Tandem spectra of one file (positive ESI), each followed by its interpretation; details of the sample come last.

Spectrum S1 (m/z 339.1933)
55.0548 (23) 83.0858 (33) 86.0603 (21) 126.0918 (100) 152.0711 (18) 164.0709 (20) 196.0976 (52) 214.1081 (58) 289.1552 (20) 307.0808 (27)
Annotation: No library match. No formula scored well. Small ions: 152.0711 C8H10NO2+, 126.0918 C7H12NO+, 86.0603 C4H8NO+, 83.0858 C6H11+, 55.0548 C4H7+. RT 2.8 min.

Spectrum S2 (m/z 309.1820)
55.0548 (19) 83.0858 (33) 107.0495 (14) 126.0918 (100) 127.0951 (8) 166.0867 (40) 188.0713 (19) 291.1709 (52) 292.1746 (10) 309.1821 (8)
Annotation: Tentative composition C16H25N2O4+. Another ion of the same compound would help confirm this. RT 3.0 min.
Annotated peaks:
- 55.0548 C4H7+
- 83.0858 C6H11+
- 107.0495 C7H7O+
- 126.0918 C7H12NO+ (C9H13NO3 lost)
- 166.0867 C9H12NO2+ (C7H13NO2 lost)
- 291.1709 C16H23N2O3+ (H2O lost)
- 309.1821 C16H25N2O4+ (precursor)

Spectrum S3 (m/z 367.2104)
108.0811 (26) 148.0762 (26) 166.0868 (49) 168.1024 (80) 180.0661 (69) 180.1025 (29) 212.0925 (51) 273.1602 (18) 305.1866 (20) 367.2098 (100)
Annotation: Tentative composition C18H32NaO6+. Another ion of the same compound would help confirm this. Much of the strong signal is not assigned to this ion. RT 3.2 min.

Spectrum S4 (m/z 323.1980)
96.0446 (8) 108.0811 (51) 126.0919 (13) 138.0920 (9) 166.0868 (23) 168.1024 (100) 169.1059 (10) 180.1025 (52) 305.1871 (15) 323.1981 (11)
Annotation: Tentative composition C17H27N2O4+. RT 3.2 min.
Annotated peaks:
- 96.0446 C5H6NO+
- 108.0811 C7H10N+
- 126.0919 C7H12NO+ (C10H15NO3 lost)
- 138.0920 C8H12NO+ (C9H15NO3 lost)
- 166.0868 C9H12NO2+ (C8H15NO2 lost)
- 168.1024 C9H14NO2+ (C8H13NO2 lost)
- 180.1025 C10H14NO2+ (C7H13NO2 lost)
- 305.1871 C17H25N2O3+ (H2O lost)
- 323.1981 C17H27N2O4+ (precursor)

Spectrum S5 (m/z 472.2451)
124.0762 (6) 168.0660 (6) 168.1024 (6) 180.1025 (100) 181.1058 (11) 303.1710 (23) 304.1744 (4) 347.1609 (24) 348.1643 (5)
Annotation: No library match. Ranked ion formulas (unconfirmed): C25H34N3O6+ 0.46. Small ions: 168.0660 C8H10NO3+, 124.0762 C7H10NO+. RT 3.4 min.

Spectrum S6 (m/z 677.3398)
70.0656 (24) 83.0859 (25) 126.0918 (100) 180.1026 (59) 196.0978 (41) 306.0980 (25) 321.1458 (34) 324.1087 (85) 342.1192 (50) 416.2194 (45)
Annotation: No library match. No formula scored well. Small ions: 126.0918 C7H12NO+, 83.0859 C6H11+, 70.0656 C4H8N+. Possible markers: 70.0656 (proline immonium). RT 3.4 min.

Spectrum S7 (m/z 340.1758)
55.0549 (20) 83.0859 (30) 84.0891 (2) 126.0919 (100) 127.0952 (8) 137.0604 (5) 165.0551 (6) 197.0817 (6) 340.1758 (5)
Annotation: Tentative composition C17H26NO6+. RT 3.4 min.
Annotated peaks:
- 55.0549 C4H7+
- 83.0859 C6H11+
- 126.0919 C7H12NO+
- 137.0604 C8H9O2+
- 165.0551 C9H9O3+ (C8H17NO3 lost)
- 197.0817 C10H13O4+ (C7H13NO2 lost)
- 340.1758 C17H26NO6+ (precursor)

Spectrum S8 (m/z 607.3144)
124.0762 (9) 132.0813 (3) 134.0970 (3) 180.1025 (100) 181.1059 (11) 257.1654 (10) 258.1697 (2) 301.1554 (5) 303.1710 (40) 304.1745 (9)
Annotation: Tentative composition C33H43N4O7+. Class: Tetrapyrroles and derivatives. RT 3.4 min.
Annotated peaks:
- 124.0762 C7H10NO+
- 180.1025 C10H14NO2+
- 257.1654 C16H21N2O+
- 301.1554 C17H21N2O3+
- 303.1710 C17H23N2O3+

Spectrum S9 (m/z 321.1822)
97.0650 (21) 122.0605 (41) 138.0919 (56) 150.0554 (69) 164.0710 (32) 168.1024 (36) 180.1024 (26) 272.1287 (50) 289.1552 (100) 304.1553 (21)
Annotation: Tentative composition C17H25N2O4+. A better scan would help confirm this. RT 3.6 min.
Annotated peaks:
- 97.0650 C6H9O+
- 122.0605 C7H8NO+ (C10H17NO3 lost)
- 138.0919 C8H12NO+ (C9H13NO3 lost)
- 150.0554 C8H8NO2+ (C9H17NO2 lost)
- 164.0710 C9H10NO2+ (C8H15NO2 lost)
- 168.1024 C9H14NO2+ (C8H11NO2 lost)
- 180.1024 C10H14NO2+ (C7H11NO2 lost)
- 272.1287 C16H18NO3+ (CH7NO lost)
- 289.1552 C16H21N2O3+ (CH4O lost)
- 304.1553 C17H22NO4+ (NH3 lost)

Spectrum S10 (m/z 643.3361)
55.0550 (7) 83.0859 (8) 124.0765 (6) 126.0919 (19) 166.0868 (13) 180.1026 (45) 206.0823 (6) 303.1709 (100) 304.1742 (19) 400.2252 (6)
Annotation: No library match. No formula scored well. Small ions: 126.0919 C7H12NO+, 124.0765 C7H10NO+, 83.0859 C6H11+, 55.0550 C4H7+. RT 3.6 min.

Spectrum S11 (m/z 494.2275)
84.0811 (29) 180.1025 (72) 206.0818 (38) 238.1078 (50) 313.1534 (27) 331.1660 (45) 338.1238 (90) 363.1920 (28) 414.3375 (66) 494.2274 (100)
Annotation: Ion C25H33N3NaO6+, likely [M+Na]+ of C25H33N3O6; structure open. Another ion of the same compound would help confirm this. RT 3.6 min.
Annotated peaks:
- 84.0811 C5H10N+
- 180.1025 C10H14NO2+
- 206.0818 C11H12NO3+
- 238.1078 C12H16NO4+
- 313.1534 C16H22N2NaO3+ (C9H11NO3 lost)
- 331.1660 C18H23N2O4+ (C7H10NNaO2 lost)
- 338.1238 C17H19N2NaO4+•
- 363.1920 C19H27N2O5+ (C6H6NNaO lost)
- 494.2274 C25H33N3NaO6+ (precursor)

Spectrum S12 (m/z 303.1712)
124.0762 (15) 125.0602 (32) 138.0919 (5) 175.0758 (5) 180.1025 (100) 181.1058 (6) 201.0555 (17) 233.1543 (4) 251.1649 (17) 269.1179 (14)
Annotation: Tentative composition C17H23N2O3+. RT 3.7 min.
Annotated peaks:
- 124.0762 C7H10NO+ (C10H13NO2 lost)
- 125.0602 C7H9O2+ (C10H14N2O lost)
- 138.0919 C8H12NO+ (C9H11NO2 lost)
- 175.0758 C11H11O2+ (C6H12N2O lost)
- 180.1025 C10H14NO2+ (C7H9NO lost)
- 201.0555 C12H9O3+ (C5H14N2 lost)
- 233.1543 C15H21O2+ (C2H2N2O lost)
Candidates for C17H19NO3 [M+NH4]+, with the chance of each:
- Piperine, O=C(C=CC=Cc1ccc2c(c1)OCO2)N1CCCCC1: 0.30
- something else: 0.70

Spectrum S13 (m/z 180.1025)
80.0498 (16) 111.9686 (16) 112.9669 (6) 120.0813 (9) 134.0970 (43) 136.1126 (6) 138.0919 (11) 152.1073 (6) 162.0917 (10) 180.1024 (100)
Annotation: Ion C10H14NO2+, likely [M+H]+ of C10H13NO2; structure open. RT 3.8 min.
Annotated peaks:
- 80.0498 C5H6N+ (C5H8O2 lost)
- 120.0813 C8H10N+ (C2H4O2 lost)
- 134.0970 C9H12N+ (CH2O2 lost)
- 136.1126 C9H14N+ (CO2 lost)
- 138.0919 C8H12NO+ (C2H2O lost)
- 152.1073 C9H14NO+ (CO lost)
- 162.0917 C10H12NO+ (H2O lost)
- 180.1024 C10H14NO2+ (precursor)

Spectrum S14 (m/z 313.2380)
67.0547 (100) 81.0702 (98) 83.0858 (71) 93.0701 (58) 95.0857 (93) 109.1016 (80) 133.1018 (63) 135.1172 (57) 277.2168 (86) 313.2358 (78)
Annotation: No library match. No formula scored well. Precursor loses 2 H2O to 277.2168. Small ions: 135.1172 C10H15+, 109.1016 C8H13+, 95.0857 C7H11+, 93.0701 C7H9+, 83.0858 C6H11+, 81.0702 C6H9+, 67.0547 C5H7+. RT 3.9 min.

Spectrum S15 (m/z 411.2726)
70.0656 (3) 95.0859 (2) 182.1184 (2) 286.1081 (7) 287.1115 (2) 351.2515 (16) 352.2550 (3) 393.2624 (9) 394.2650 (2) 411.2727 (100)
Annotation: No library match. No formula scored well. Precursor loses H2O to 393.2624, C2H4O2 to 351.2515. Small ions: 95.0859 C7H11+, 70.0656 C4H8N+. Possible markers: 70.0656 (proline immonium). RT 3.9 min.

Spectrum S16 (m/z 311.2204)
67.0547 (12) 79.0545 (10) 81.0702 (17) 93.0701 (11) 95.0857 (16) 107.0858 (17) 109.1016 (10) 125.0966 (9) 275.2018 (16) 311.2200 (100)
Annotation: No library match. No formula scored well. Small ions: 125.0966 C8H13O+, 109.1016 C8H13+, 107.0858 C8H11+, 95.0857 C7H11+, 93.0701 C7H9+, 81.0702 C6H9+, 79.0545 C6H7+, 67.0547 C5H7+. RT 4.0 min.

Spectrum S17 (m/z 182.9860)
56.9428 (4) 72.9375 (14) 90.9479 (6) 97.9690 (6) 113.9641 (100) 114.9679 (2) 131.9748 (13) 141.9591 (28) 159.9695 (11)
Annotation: Reads as inorganic or metal-containing ion. RT 4.0 min.

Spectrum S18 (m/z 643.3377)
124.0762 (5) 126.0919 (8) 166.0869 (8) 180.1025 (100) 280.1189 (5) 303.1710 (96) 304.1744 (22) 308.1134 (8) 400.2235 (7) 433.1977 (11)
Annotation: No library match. No formula scored well. Small ions: 126.0919 C7H12NO+, 124.0762 C7H10NO+. RT 4.0 min.

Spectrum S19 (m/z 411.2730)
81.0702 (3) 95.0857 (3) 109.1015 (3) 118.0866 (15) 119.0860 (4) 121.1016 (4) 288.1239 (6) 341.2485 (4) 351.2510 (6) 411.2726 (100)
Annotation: Tentative composition C21H40NaO6+. Another ion of the same compound would help confirm this. RT 4.1 min.
Annotated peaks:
- 81.0702 C6H9+
- 95.0857 C7H11+
- 109.1015 C8H13+
- 119.0860 C9H11+
- 121.1016 C9H13+
- 351.2510 C19H36NaO4+ (C2H4O2 lost)
- 411.2726 C21H40NaO6+ (precursor)

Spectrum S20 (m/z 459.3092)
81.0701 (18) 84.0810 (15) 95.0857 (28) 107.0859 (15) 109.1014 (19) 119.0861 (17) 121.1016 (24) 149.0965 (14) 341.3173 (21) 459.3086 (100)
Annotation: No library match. No formula scored well. Small ions: 149.0965 C10H13O+, 121.1016 C9H13+, 119.0861 C9H11+, 109.1014 C8H13+, 107.0859 C8H11+, 95.0857 C7H11+, 84.0810 C5H10N+, 81.0701 C6H9+. Possible markers: 84.0810 (lysine or pipecolate immonium). RT 4.1 min.

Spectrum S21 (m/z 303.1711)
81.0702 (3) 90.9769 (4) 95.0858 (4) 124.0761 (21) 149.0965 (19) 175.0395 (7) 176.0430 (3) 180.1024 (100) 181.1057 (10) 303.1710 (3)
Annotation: Tentative composition C17H23N2O3+. RT 4.2 min.
Annotated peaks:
- 124.0761 C7H10NO+ (C10H13NO2 lost)
- 149.0965 C10H13O+ (C7H10N2O2 lost)
- 175.0395 C10H7O3+ (C7H16N2 lost)
- 180.1024 C10H14NO2+ (C7H9NO lost)
- 303.1710 C17H23N2O3+ (precursor)

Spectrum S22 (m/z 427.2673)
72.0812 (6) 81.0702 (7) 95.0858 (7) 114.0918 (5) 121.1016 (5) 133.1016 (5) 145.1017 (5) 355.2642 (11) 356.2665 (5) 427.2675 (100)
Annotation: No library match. No formula scored well. Small ions: 145.1017 C11H13+, 133.1016 C10H13+, 121.1016 C9H13+, 114.0918 C6H12NO+, 95.0858 C7H11+, 81.0702 C6H9+, 72.0812 C4H10N+. RT 4.2 min.

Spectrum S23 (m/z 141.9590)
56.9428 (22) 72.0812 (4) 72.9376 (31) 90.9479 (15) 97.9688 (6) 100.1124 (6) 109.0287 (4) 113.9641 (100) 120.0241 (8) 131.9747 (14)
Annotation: Reads as inorganic or metal-containing ion. RT 4.2 min.

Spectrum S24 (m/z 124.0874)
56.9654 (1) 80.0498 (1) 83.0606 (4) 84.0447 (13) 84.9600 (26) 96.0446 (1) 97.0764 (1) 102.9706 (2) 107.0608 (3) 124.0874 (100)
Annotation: Tentative composition C6H10N3+. This spectrum alone may not be enough to confirm it. RT 4.3 min.

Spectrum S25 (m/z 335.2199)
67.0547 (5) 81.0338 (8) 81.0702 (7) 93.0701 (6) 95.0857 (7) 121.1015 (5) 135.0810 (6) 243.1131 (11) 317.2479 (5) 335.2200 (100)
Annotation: Ion C18H32NaO4+, likely [M+Na]+ of C18H32O4; structure open. RT 4.5 min.
Annotated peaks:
- 67.0547 C5H7+
- 81.0338 C5H5O+
- 81.0702 C6H9+
- 93.0701 C7H9+
- 95.0857 C7H11+
- 121.1015 C9H13+
- 135.0810 C9H11O+
- 335.2200 C18H32NaO4+ (precursor)

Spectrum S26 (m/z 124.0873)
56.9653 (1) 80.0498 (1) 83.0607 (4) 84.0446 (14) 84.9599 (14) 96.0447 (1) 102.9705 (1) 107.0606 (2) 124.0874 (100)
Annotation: Ion formula C6H10N3+; adduct and structure open. May be an in-source fragment. RT 4.5 min.

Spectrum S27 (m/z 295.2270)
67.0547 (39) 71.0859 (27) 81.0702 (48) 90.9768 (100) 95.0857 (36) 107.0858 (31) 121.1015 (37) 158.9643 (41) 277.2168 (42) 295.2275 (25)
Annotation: Ion C18H31O3+, likely [M+H]+ of C18H30O3; structure open. RT 4.5 min.
Annotated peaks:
- 67.0547 C5H7+
- 71.0859 C5H11+
- 81.0702 C6H9+
- 95.0857 C7H11+
- 107.0858 C8H11+ (C10H20O3 lost)
- 121.1015 C9H13+ (C9H18O3 lost)
- 277.2168 C18H29O2+ (H2O lost)
- 295.2275 C18H31O3+ (precursor)

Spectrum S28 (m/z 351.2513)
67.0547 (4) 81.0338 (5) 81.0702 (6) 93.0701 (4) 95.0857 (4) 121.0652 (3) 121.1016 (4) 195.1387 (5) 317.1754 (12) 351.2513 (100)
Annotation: Ion C19H36NaO4+, likely [M+Na]+ of C19H36O4; structure open. RT 4.5 min.
Annotated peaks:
- 67.0547 C5H7+
- 81.0338 C5H5O+
- 81.0702 C6H9+
- 93.0701 C7H9+
- 95.0857 C7H11+
- 121.0652 C8H9O+
- 121.1016 C9H13+
- 195.1387 C12H19O2+ (C7H17NaO2 lost)
- 351.2513 C19H36NaO4+ (precursor)
Candidates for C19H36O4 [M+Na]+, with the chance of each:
- Avocadene 1-acetate, C=CCCCCCCCCCCCC(O)CC(O)COC(C)=O: 0.14
- something else: 0.86

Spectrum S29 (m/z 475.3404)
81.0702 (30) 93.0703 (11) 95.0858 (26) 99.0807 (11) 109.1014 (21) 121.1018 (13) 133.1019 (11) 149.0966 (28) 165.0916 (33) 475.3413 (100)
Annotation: Ion C27H48NaO5+, likely [M+Na]+ of C27H48O5; structure open. RT 4.6 min.
Annotated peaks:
- 81.0702 C6H9+
- 93.0703 C7H9+
- 95.0858 C7H11+
- 99.0807 C6H11O+
- 109.1014 C8H13+
- 121.1018 C9H13+
- 133.1019 C10H13+
- 149.0966 C10H13O+
- 165.0916 C10H13O2+
- 475.3413 C27H48NaO5+ (precursor)

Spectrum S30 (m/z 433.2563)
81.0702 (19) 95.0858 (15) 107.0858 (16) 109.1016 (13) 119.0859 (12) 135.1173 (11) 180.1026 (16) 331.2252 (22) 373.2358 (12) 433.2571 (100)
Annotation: Tentative composition C23H38NaO6+. A better scan would help confirm this. RT 4.6 min.
Annotated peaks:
- 81.0702 C6H9+
- 95.0858 C7H11+
- 107.0858 C8H11+
- 109.1016 C8H13+
- 119.0859 C9H11+
- 135.1173 C10H15+
- 331.2252 C19H32NaO3+ (C4H6O3 lost)
- 373.2358 C21H34NaO4+ (C2H4O2 lost)
- 433.2571 C23H38NaO6+ (precursor)

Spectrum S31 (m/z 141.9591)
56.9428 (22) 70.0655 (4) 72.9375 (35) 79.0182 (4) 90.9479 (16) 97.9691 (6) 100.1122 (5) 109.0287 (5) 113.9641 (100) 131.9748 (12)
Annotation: Reads as inorganic or metal-containing ion. RT 4.6 min.

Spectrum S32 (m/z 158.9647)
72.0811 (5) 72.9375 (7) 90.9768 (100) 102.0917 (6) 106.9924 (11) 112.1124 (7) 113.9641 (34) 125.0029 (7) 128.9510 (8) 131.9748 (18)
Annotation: Reads as inorganic or metal-containing ion. A better scan would help confirm this. RT 4.6 min.

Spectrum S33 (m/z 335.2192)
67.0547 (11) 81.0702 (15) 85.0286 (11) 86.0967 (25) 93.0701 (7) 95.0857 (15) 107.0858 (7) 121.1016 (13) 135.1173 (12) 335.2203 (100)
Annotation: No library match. Ranked ion formulas (unconfirmed): C15H31N2O6+ 0.14. Small ions: 135.1173 C10H15+, 121.1016 C9H13+, 107.0858 C8H11+, 95.0857 C7H11+, 93.0701 C7H9+, 86.0967 C5H12N+, 85.0286 C4H5O2+, 81.0702 C6H9+, 67.0547 C5H7+. Possible markers: 86.0967 (leucine or isoleucine immonium). RT 4.7 min.

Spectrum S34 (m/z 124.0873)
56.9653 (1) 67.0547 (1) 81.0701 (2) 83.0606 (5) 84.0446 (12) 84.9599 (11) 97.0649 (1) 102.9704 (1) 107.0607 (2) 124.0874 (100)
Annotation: Tentative composition C6H10N3+. RT 4.7 min.

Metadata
Sample origin: Homo sapiens
Acquired on: Q Exactive
Study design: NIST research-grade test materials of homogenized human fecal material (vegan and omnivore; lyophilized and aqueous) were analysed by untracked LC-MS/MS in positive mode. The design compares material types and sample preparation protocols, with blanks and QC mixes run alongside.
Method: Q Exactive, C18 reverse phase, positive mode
Material form: lyophilized
Material: feces
Treatment: omnivore diet
Extract: methanol-water (1:1)
Project: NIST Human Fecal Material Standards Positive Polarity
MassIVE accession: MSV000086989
